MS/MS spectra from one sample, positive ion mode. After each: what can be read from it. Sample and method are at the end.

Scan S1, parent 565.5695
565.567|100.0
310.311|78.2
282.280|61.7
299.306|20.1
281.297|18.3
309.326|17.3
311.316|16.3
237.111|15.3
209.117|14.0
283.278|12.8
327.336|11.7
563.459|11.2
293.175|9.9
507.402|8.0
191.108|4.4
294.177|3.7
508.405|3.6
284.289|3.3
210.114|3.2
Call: Peaks explained: 327.336 C20H43N2O+, 310.311 C20H40NO+, 309.326 C20H41N2+, 299.306 C18H39N2O+, 282.280 C18H36NO+. [M+H]+ of C36H72N2O2; probably N-[2-(hexadecanoylamino)ethyl]octadecanamide, CCCCCCCCCCCCCCCCCC(=O)NCCNC(=O)CCCCCCCCCCCCCCC or a near isomer. Estimated probability 0.71. Eluted at 445 s.
Candidates for C36H72N2O2 [M+H]+, with the chance of each: 71% N-[2-(hexadecanoylamino)ethyl]octadecanamide, CCCCCCCCCCCCCCCCCC(=O)NCCNC(=O)CCCCCCCCCCCCCCC; 29% not listed

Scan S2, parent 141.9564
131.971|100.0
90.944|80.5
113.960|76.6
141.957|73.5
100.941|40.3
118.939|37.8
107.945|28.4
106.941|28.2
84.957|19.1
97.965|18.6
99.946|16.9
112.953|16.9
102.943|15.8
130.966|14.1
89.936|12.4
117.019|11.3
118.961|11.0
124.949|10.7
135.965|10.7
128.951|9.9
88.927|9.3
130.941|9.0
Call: Reads as inorganic or metal-containing ion. Estimated probability 0.80. Eluted at 453 s.

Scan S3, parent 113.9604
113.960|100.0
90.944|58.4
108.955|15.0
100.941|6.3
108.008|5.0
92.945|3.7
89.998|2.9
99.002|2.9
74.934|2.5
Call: Reads as inorganic or metal-containing ion. Estimated probability 0.80. Eluted at 452 s.

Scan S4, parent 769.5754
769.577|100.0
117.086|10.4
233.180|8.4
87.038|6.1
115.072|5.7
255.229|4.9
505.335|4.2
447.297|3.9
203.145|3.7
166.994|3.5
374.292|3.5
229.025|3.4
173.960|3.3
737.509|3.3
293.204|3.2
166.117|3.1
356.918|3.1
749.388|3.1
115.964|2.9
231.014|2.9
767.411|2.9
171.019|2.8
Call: Best ion formula, uncertain: C44H82O8P+. This ion alone may not settle the call. Eluted at 442 s.

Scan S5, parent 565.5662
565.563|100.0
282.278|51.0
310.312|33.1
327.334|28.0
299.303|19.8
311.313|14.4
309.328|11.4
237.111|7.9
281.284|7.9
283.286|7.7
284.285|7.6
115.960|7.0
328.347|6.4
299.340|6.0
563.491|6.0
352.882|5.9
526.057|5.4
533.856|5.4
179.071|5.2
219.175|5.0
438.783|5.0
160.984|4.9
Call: Main product ions: 327.334 C20H43N2O+, 299.303 C18H39N2O+, 282.278 C18H36NO+, 281.284 C19H37O+. Best ion formula, uncertain: C36H73N2O2+. Estimated probability 0.51. Eluted at 438 s.
Candidates for C36H72N2O2 [M+H]+, with the chance of each: 36% N-[2-(hexadecanoylamino)ethyl]octadecanamide, CCCCCCCCCCCCCCCCCC(=O)NCCNC(=O)CCCCCCCCCCCCCCC; 6% N-[4-(hexadecanoylamino)butyl]hexadecanamide, CCCCCCCCCCCCCCCC(=O)NCCCCNC(=O)CCCCCCCCCCCCCCC; 58% not listed

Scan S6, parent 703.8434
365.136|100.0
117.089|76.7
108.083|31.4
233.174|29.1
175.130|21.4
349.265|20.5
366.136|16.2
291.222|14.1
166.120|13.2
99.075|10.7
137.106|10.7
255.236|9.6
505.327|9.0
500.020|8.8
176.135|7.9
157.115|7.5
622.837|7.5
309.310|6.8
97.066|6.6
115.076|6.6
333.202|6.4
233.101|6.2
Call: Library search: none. No confident formula. Fragments with one fitting formula: 115.076 C6H11O2+, 97.066 C6H9O+. Eluted at 438 s.

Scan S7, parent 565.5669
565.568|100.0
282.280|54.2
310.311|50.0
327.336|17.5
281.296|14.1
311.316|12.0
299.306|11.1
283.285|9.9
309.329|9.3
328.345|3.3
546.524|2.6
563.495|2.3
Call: Main product ions: 327.336 C20H43N2O+, 310.311 C20H40NO+, 299.306 C18H39N2O+, 282.280 C18H36NO+, 281.296 C18H37N2+. [M+H]+ of C36H72N2O2; probably N-[2-(hexadecanoylamino)ethyl]octadecanamide, CCCCCCCCCCCCCCCCCC(=O)NCCNC(=O)CCCCCCCCCCCCCCC or a near isomer. Estimated probability 0.72. Eluted at 441 s.
Candidates for C36H72N2O2 [M+H]+, with the chance of each: 72% N-[2-(hexadecanoylamino)ethyl]octadecanamide, CCCCCCCCCCCCCCCCCC(=O)NCCNC(=O)CCCCCCCCCCCCCCC; 28% not listed

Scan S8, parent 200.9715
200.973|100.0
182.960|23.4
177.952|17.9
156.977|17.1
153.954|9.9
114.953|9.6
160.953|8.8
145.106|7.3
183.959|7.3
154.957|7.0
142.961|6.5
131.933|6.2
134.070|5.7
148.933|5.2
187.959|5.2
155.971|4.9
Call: Reads as inorganic or metal-containing ion. This scan alone may not settle the call. Estimated probability 0.78. Eluted at 447 s.

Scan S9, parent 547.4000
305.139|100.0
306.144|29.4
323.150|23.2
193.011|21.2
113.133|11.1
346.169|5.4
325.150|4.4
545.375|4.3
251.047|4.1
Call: Fragments: 323.150 C17H23O6+, 305.139 C17H21O5+, 193.011 C9H5O5+, 113.133 C8H17+. C33H55O6+; most likely C33H54O6 as [M+H]+. No structure assigned. Estimated probability 0.92. Eluted at 430 s.
Candidates for C33H54O6 [M+H]+, with the chance of each: 30% Tris(2-ethylhexyl)trimellitate, CCCCC(CC)COC(=O)c1ccc(C(=O)OCC(CC)CCCC)c(C(=O)OCC(CC)CCCC)c1; 14% trioctyl benzene-1,2,4-tricarboxylate, CCCCCCCCOC(=O)c1ccc(C(=O)OCCCCCCCC)c(C(=O)OCCCCCCCC)c1; 9% tris(6-methylheptyl) benzene-1,2,4-tricarboxylate, CC(C)CCCCCOC(=O)c1ccc(C(=O)OCCCCCC(C)C)c(C(=O)OCCCCCC(C)C)c1; 4% trioctan-2-yl benzene-1,2,4-tricarboxylate, CCCCCCC(C)OC(=O)c1ccc(C(=O)OC(C)CCCCCC)c(C(=O)OC(C)CCCCCC)c1; 43% not listed

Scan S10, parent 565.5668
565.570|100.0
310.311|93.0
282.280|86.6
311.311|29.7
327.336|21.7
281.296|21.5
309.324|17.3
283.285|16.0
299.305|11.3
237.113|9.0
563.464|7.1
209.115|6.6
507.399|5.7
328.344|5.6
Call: Fragments: 327.336 C20H43N2O+, 310.311 C20H40NO+, 309.324 C20H41N2+, 299.305 C18H39N2O+, 282.280 C18H36NO+, 281.296 C18H37N2+. [M+H]+ of C36H72N2O2; probably N-[2-(hexadecanoylamino)ethyl]octadecanamide, CCCCCCCCCCCCCCCCCC(=O)NCCNC(=O)CCCCCCCCCCCCCCC or a near isomer. Estimated probability 0.72. Eluted at 444 s.
Candidates for C36H72N2O2 [M+H]+, with the chance of each: 72% N-[2-(hexadecanoylamino)ethyl]octadecanamide, CCCCCCCCCCCCCCCCCC(=O)NCCNC(=O)CCCCCCCCCCCCCCC; 28% not listed

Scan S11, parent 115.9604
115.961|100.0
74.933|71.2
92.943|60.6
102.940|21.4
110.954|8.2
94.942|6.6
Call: Reads as inorganic or metal-containing ion. Estimated probability 0.80. Eluted at 448 s.

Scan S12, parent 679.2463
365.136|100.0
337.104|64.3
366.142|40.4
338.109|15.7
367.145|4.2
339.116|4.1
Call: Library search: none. Candidate ion formulas, none certain: C29H43O18+ (score 0.25, explains 64%). Eluted at 429 s.

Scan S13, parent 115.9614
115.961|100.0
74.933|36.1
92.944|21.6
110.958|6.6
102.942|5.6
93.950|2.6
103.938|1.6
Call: Reads as inorganic or metal-containing ion. Estimated probability 0.80. Eluted at 448 s.

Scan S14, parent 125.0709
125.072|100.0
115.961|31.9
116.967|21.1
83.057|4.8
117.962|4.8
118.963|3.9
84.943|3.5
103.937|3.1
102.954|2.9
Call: Best ion formula, uncertain: C6H9N2O+. This scan alone may not settle the call. Eluted at 448 s.

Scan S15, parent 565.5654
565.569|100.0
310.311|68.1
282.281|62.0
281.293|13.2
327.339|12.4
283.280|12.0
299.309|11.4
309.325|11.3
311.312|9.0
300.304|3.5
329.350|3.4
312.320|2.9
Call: The ion is C36H73N2O2+. This scan alone may not settle the call. Eluted at 441 s.

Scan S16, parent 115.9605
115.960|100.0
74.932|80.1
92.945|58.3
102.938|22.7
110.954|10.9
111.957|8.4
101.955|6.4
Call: Reads as inorganic or metal-containing ion. Estimated probability 0.80. Eluted at 447 s.

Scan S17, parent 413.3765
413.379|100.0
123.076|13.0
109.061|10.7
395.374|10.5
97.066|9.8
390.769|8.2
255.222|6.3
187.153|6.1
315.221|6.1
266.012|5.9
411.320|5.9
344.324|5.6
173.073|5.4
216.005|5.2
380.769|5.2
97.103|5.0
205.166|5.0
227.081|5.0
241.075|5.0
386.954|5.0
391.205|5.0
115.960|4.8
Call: Best ion formula, uncertain: C29H49O+. This scan alone may not settle the call. Eluted at 432 s.

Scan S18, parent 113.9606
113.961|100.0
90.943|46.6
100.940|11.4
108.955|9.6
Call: Reads as inorganic or metal-containing ion. Estimated probability 0.80. Eluted at 454 s.

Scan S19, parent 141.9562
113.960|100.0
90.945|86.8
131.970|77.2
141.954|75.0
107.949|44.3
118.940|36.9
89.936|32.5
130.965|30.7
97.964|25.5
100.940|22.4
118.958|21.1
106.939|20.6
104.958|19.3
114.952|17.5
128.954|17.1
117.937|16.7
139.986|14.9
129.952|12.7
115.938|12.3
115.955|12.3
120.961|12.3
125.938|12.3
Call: Reads as inorganic or metal-containing ion. Estimated probability 0.80. Eluted at 452 s.

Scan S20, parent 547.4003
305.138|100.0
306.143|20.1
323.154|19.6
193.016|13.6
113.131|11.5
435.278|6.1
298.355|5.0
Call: [M+H]+ of C33H54O6; a weak lead is Tris(2-ethylhexyl)trimellitate, CCCCC(CC)COC(=O)c1ccc(C(=O)OCC(CC)CCCC)c(C(=O)OCC(CC)CCCC)c1 or something close to it. This scan alone may not settle the call. Estimated probability 0.52. Eluted at 431 s.
Candidates for C33H54O6 [M+H]+, with the chance of each: 37% Tris(2-ethylhexyl)trimellitate, CCCCC(CC)COC(=O)c1ccc(C(=O)OCC(CC)CCCC)c(C(=O)OCC(CC)CCCC)c1; 19% trioctyl benzene-1,2,4-tricarboxylate, CCCCCCCCOC(=O)c1ccc(C(=O)OCCCCCCCC)c(C(=O)OCCCCCCCC)c1; 8% tris(2-methylheptyl) benzene-1,2,4-tricarboxylate, CCCCCC(C)COC(=O)c1ccc(C(=O)OCC(C)CCCCC)c(C(=O)OCC(C)CCCCC)c1; 3% CCCCCC(C)COC(=O)c1ccc(C(=O)OCCC(C)CCCC)c(C(=O)OCCCCC(C)CC)c1; 33% not listed

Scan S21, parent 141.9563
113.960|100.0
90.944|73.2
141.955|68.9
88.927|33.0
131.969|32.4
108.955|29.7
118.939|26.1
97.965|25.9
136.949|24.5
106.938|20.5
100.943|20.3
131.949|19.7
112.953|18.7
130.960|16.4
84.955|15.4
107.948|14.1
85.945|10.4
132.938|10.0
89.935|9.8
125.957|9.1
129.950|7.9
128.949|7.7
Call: Reads as inorganic or metal-containing ion. Estimated probability 0.80. Eluted at 454 s.

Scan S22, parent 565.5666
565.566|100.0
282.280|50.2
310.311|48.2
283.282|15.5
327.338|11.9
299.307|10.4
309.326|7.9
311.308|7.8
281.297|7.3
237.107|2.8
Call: Assigned ions: 310.311 C20H40NO+, 282.280 C18H36NO+. [M+H]+ of C36H72N2O2; probably N-[2-(hexadecanoylamino)ethyl]octadecanamide, CCCCCCCCCCCCCCCCCC(=O)NCCNC(=O)CCCCCCCCCCCCCCC or a near isomer. Estimated probability 0.72. Eluted at 442 s.
Candidates for C36H72N2O2 [M+H]+, with the chance of each: 72% N-[2-(hexadecanoylamino)ethyl]octadecanamide, CCCCCCCCCCCCCCCCCC(=O)NCCNC(=O)CCCCCCCCCCCCCCC; 28% not listed

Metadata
Organism or sample type: Homo sapiens
MS platform: maXis
Material: skin
Clinical group: healthy
Data set: DrugMetabolism
